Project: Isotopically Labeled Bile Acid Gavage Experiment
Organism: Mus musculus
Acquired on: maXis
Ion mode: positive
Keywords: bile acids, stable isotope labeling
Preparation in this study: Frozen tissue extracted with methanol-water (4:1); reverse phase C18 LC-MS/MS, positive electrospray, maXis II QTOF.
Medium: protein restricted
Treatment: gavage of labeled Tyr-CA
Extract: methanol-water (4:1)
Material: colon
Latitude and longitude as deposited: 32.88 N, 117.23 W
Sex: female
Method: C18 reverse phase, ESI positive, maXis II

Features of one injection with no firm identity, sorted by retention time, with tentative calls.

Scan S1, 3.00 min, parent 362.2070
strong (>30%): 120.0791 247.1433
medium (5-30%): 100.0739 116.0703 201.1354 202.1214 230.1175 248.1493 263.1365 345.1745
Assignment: Ion formula probably C19H28N3O4+. Another ion of the same compound would help confirm this. Estimated probability 0.73.
Peak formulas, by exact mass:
100.0739 C5H10NO+
116.0703 C5H10NO2+
120.0791 C8H10N+
202.1214 C13H16NO+ loss of C6H12N2O3
263.1365 C14H19N2O3+ loss of C5H9NO

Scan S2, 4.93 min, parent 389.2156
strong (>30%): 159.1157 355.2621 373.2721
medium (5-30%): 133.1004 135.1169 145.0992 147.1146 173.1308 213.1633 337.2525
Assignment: Low-mass fragments fit 173.1308 C13H17+, 159.1157 C12H15+, 133.1004 C10H13+. No confident formula. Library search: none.

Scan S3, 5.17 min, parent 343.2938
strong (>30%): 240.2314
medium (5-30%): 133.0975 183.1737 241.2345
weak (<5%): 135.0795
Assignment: Ion formula C19H39N2O3+; adduct and structure open.

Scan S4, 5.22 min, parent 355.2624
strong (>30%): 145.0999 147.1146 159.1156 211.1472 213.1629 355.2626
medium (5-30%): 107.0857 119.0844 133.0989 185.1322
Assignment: Tentative formulas, best first: C24H35O2+, score 0.88. If C24H35O2+: main product ions: 213.1629 C16H21+, 211.1472 C16H19+, 159.1156 C12H15+, 147.1146 C11H15+, 145.0999 C11H13+, 119.0844 C9H11+. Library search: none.

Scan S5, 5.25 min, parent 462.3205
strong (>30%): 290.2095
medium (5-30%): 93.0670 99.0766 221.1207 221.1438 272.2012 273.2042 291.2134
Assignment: Ion formula probably C27H44NO5+. Estimated probability 0.60.
Peak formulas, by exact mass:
273.2042 C15H29O4+ loss of C12H15NO
290.2095 C18H28NO2+ loss of C9H16O3

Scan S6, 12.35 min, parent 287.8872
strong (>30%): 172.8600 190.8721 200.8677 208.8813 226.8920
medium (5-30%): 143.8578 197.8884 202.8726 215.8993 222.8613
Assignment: Reads as inorganic or metal-containing ion. Estimated probability 0.80.
